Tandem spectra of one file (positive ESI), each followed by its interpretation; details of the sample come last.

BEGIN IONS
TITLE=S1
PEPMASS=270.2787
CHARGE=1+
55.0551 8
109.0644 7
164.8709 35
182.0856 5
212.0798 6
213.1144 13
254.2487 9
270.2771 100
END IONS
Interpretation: Ion formula C17H36NO+; adduct and structure open. This scan alone may not settle the call. Observed at 12.4 min.

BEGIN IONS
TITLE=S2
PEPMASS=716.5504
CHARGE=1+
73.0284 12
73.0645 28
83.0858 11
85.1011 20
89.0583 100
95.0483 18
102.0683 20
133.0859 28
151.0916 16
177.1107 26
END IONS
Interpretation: Ion C36H78NO12+, likely [M+NH4]+ of C36H74O12; structure open. Observed at 12.4 min.

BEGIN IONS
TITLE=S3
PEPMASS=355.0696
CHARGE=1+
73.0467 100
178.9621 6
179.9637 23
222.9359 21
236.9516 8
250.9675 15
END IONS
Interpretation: Reads as siloxane background ion. Confidence 0.95. Observed at 12.4 min.

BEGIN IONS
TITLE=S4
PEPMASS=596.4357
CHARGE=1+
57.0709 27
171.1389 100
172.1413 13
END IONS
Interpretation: Ion formula C30H62NO10+; adduct and structure open. This scan alone may not settle the call. Observed at 12.4 min.

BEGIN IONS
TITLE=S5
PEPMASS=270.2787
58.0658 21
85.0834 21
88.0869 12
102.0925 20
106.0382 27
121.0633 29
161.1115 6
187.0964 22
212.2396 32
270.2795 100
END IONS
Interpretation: Ion formula C17H36NO+; adduct and structure open. This scan alone may not settle the call. Observed at 12.4 min.

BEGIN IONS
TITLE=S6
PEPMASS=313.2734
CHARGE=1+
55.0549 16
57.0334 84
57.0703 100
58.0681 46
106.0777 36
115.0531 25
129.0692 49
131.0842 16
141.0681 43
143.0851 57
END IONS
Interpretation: Tentative composition C19H37O3+. Observed at 12.5 min.

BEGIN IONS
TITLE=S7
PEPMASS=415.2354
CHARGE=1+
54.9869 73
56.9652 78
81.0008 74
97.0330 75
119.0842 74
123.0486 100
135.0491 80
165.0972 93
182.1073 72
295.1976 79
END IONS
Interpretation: Not annotated. Observed at 12.5 min.

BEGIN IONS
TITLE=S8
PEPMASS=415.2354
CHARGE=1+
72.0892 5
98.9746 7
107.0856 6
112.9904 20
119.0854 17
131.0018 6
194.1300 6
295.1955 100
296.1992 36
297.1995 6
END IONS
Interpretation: By mass alone: 119.0854 C9H11+, 107.0856 C8H11+. Observed at 12.5 min.

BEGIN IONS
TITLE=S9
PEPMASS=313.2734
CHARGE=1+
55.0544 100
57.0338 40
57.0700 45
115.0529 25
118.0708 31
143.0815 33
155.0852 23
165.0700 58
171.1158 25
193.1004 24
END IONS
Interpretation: Ion formula C19H37O3+; adduct and structure open. Observed at 12.5 min.

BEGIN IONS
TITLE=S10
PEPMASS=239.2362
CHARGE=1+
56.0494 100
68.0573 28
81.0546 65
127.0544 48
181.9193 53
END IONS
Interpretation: Tentative composition C16H31O+. This scan alone may not settle the call. Some main peaks are unassigned, so the spectrum may be mixed. Observed at 12.6 min.

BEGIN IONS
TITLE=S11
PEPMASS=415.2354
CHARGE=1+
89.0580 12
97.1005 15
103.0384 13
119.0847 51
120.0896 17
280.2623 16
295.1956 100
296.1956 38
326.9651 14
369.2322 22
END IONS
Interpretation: By mass alone: 119.0847 C9H11+, 103.0384 C4H7O3+, 97.1005 C7H13+. Observed at 12.6 min.

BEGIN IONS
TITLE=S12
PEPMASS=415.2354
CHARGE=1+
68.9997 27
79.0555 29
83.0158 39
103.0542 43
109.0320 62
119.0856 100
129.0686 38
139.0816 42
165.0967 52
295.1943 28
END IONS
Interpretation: By mass alone: 119.0856 C9H11+, 103.0542 C8H7+. Observed at 12.6 min.

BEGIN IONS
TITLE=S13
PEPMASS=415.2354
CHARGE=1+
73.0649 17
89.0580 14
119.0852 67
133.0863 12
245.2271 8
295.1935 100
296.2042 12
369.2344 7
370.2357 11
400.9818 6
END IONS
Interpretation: By mass alone: 133.0863 C6H13O3+, 119.0852 C9H11+. Observed at 12.6 min.

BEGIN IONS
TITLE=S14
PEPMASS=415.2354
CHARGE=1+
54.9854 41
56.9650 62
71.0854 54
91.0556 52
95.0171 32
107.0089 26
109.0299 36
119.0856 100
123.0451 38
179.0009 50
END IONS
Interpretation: By mass alone: 119.0856 C9H11+, 71.0854 C5H11+. Observed at 12.6 min.

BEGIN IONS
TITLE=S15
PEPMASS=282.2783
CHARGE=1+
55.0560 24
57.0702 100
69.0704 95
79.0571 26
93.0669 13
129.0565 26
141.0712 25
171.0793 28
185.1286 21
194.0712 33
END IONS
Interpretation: Ion formula C18H36NO+; adduct and structure open. Observed at 12.6 min.

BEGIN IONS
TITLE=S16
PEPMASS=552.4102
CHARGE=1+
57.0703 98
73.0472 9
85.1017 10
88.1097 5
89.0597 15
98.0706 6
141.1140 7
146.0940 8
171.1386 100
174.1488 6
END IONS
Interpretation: Tentative composition C28H58NO9+. Confidence 0.71. Observed at 12.6 min.
Assigned peaks: 174.1488 C9H20NO2+ | 171.1386 C10H19O2+ | 89.0597 C4H9O2+ | 85.1017 C6H13+ | 57.0703 C4H9+
Possible structures for C28H54O9 [M+NH4]+ (probability): 31% CCCCC(CC)C(=O)OCCOCCOCCOCCOCCOCCOC(=O)C(CC)CCCC | 3% CCCCCCCC(=O)OCCOCCOCCOCCOCCOCCOC(=O)C(CC)CCCC | 66% something else

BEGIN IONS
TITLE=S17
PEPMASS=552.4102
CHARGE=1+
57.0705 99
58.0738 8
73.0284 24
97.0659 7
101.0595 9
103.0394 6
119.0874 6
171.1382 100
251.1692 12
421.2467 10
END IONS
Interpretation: Tentative composition C28H58NO9+. Confidence 0.71. Observed at 12.6 min.
Assigned peaks: 171.1382 C10H19O2+ | 103.0394 C4H7O3+ | 101.0595 C5H9O2+ | 73.0284 C3H5O2+ | 57.0705 C4H9+
Possible structures for C28H54O9 [M+NH4]+ (probability): 31% CCCCC(CC)C(=O)OCCOCCOCCOCCOCCOCCOC(=O)C(CC)CCCC | 3% CCCCCCCC(=O)OCCOCCOCCOCCOCCOCCOC(=O)C(CC)CCCC | 66% something else

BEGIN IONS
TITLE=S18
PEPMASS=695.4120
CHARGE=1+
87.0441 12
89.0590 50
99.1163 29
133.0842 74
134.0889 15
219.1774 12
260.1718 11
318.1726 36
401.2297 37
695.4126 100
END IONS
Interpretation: By mass alone: 99.1163 C7H15+, 89.0590 C4H9O2+, 87.0441 C4H7O2+. Often a marker: 89.0590 (polyethylene glycol unit); isomers are possible. Observed at 12.6 min.

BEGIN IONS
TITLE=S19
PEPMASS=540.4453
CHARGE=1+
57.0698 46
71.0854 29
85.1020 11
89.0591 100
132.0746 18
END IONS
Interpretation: [M+NH4]+ of C28H58O8; a weak lead is CCCCCCCCCCCCCCOCCOCCOCCOCCOCCOCCOCCO or something close to it. Likely class: Organooxygen compounds. Confidence 0.52. Observed at 12.7 min.
Assigned peaks: 85.1020 C6H13+ | 71.0854 C5H11+ | 57.0698 C4H9+
Possible structures for C28H58O8 [M+NH4]+ (probability): 52% CCCCCCCCCCCCCCOCCOCCOCCOCCOCCOCCOCCO | 48% something else

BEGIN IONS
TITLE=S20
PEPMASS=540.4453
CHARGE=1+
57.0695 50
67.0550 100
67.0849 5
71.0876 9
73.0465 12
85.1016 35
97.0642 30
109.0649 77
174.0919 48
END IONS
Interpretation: Tentative composition C28H62NO8+. Likely class: Organooxygen compounds. This scan alone may not settle the call. Confidence 0.89. Observed at 12.7 min.
Assigned peaks: 174.0919 C11H12NO+ | 109.0649 C7H9O+ | 97.0642 C6H9O+ | 85.1016 C6H13+ | 67.0550 C5H7+ | 57.0695 C4H9+

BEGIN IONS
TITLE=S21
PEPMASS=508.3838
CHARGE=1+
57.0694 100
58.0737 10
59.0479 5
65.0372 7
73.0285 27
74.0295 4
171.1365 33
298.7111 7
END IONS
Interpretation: Ion C26H54NO8+, likely [M+NH4]+ of C26H50O8; structure open. This scan alone may not settle the call. Confidence 0.91. Observed at 12.7 min.
Assigned peaks: 73.0285 C3H5O2+ | 57.0694 C4H9+
Possible structures for C26H50O8 [M+NH4]+ (probability): 42% CCCCC(CC)C(=O)OCCOCCOCCOCCOCCOC(=O)C(CC)CCCC | 3% CCCCCCCC(=O)OCCOCCOCCOCCOCCOC(=O)C(CC)CCCC | 55% something else

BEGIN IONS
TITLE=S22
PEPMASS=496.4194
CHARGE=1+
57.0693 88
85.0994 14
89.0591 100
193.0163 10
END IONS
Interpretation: [M+NH4]+ of C26H54O7; a weak lead is 3,6,9,12,15,18-Hexaoxadotriacontan-1-ol, CCCCCCCCCCCCCCOCCOCCOCCOCCOCCOCCO or something close to it. This scan alone may not settle the call. Confidence 0.66. Observed at 12.7 min.
Assigned peaks: 57.0693 C4H9+
Possible structures for C26H54O7 [M+NH4]+ (probability): 66% 3,6,9,12,15,18-Hexaoxadotriacontan-1-ol, CCCCCCCCCCCCCCOCCOCCOCCOCCOCCOCCO | 34% something else

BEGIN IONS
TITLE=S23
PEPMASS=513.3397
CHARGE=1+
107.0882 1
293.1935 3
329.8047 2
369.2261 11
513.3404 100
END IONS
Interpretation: Tentative composition C26H50NaO8+. This scan alone may not settle the call. Confidence 0.71. Observed at 12.7 min.
Assigned peaks: 513.3404 C26H50NaO8+ (precursor) | 369.2261 C18H34NaO6+
Possible structures for C26H50O8 [M+Na]+ (probability): 11% bis[2-(2-butoxyethoxy)ethyl] decanedioate, CCCCOCCOCCOC(=O)CCCCCCCCC(=O)OCCOCCOCCCC | 89% something else

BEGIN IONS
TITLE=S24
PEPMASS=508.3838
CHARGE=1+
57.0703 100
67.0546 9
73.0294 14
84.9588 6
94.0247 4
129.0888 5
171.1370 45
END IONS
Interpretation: Tentatively CCCCC(CC)C(=O)OCCOCCOCCOCCOCCOC(=O)C(CC)CCCC (C26H50O8, [M+NH4]+). Confidence 0.54. Observed at 12.8 min.
Assigned peaks: 171.1370 C10H19O2+ | 67.0546 C5H7+ | 57.0703 C4H9+
Possible structures for C26H50O8 [M+NH4]+ (probability): 54% CCCCC(CC)C(=O)OCCOCCOCCOCCOCCOC(=O)C(CC)CCCC | 7% CCCCCCCC(=O)OCCOCCOCCOCCOCCOC(=O)C(CC)CCCC | 39% something else

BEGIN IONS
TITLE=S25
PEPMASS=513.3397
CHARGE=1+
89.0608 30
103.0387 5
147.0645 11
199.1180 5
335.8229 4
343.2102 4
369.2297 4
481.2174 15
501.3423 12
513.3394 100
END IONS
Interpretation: Tentative composition C26H50NaO8+. This scan alone may not settle the call. Observed at 12.8 min.

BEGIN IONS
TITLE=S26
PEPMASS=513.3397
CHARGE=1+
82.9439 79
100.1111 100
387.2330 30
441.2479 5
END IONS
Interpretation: Tentative composition C26H50NaO8+. This scan alone may not settle the call. Some main peaks are unassigned, so the spectrum may be mixed. Observed at 12.8 min.

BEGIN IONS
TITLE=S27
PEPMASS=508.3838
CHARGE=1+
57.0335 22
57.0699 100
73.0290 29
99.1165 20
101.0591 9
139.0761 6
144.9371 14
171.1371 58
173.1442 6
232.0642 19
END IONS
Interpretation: Tentatively CCCCC(CC)C(=O)OCCOCCOCCOCCOCCOC(=O)C(CC)CCCC (C26H50O8, [M+NH4]+). Confidence 0.52. Observed at 12.8 min.
Assigned peaks: 171.1371 C10H19O2+ | 139.0761 C8H11O2+ | 101.0591 C5H9O2+ | 99.1165 C7H15+ | 73.0290 C3H5O2+ | 57.0699 C4H9+ | 57.0335 C3H5O+
Possible structures for C26H50O8 [M+NH4]+ (probability): 52% CCCCC(CC)C(=O)OCCOCCOCCOCCOCCOC(=O)C(CC)CCCC | 7% CCCCCCCC(=O)OCCOCCOCCOCCOCCOC(=O)C(CC)CCCC | 41% something else

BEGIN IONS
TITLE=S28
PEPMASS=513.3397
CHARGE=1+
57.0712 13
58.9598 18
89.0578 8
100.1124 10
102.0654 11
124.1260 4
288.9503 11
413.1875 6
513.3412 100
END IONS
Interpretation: Ion formula C26H50NaO8+; adduct and structure open. Another ion of the same compound would help confirm this. Observed at 12.8 min.

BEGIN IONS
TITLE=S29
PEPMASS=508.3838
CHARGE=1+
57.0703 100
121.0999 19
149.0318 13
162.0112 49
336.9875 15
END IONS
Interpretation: Ion C26H54NO8+, likely [M+NH4]+ of C26H50O8; structure open. This scan alone may not settle the call. Confidence 0.91. Observed at 12.8 min.
Assigned peaks: 57.0703 C4H9+
Possible structures for C26H50O8 [M+NH4]+ (probability): 42% CCCCC(CC)C(=O)OCCOCCOCCOCCOCCOC(=O)C(CC)CCCC | 3% CCCCCCCC(=O)OCCOCCOCCOCCOCCOC(=O)C(CC)CCCC | 55% something else

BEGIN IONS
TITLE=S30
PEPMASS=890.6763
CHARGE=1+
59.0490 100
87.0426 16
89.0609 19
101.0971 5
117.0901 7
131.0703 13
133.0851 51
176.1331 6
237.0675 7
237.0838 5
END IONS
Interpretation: Tentative composition C45H96NO15+. Confidence 0.56. Observed at 12.8 min.
Assigned peaks: 133.0851 C6H13O3+ | 131.0703 C6H11O3+ | 117.0901 C6H13O2+ | 59.0490 C3H7O+
Possible structures for C45H92O15 [M+NH4]+ (probability): 43% CCCCCCCCCCCCCCCCCOCCOCCOCCOCCOCCOCCOCCOCCOCCOCCOCCOCCOCCOCCO | 57% something else

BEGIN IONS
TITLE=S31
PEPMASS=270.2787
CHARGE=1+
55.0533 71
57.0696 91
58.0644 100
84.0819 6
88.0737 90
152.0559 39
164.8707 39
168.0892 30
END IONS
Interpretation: Ion C17H36NO+, likely [M+H]+ of C17H35NO; structure open. Confidence 0.89. Observed at 12.8 min.
Assigned peaks: 58.0644 C3H8N+ | 57.0696 C4H9+ | 55.0533 C4H7+
Possible structures for C17H35NO [M+H]+ (probability): 43% 4-tridecylmorpholine, CCCCCCCCCCCCCN1CCOCC1 | 5% 4-(11-methyldodecyl)morpholine, CC(C)CCCCCCCCCCN1CCOCC1 | 4% 4-(10-methyldodecyl)morpholine, CCC(C)CCCCCCCCCN1CCOCC1 | 48% something else

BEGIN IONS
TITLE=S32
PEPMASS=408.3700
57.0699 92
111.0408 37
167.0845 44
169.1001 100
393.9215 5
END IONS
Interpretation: Tentative composition C22H50NO5+. This scan alone may not settle the call. Observed at 12.9 min.

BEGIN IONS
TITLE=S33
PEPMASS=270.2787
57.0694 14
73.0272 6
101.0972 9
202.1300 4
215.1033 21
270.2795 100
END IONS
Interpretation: Tentative composition C17H36NO+. Observed at 12.9 min.

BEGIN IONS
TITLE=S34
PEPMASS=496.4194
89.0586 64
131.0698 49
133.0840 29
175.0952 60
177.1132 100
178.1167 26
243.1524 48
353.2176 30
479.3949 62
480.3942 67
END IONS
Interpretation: Ion C26H58NO7+, likely [M+NH4]+ of C26H54O7; structure open. Observed at 12.9 min.

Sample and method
MS platform: 6545 Q-TOF LC/MS
Study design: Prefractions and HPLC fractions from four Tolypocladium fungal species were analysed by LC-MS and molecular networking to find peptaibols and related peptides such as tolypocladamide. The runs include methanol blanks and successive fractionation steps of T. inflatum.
Run type: blank
Study: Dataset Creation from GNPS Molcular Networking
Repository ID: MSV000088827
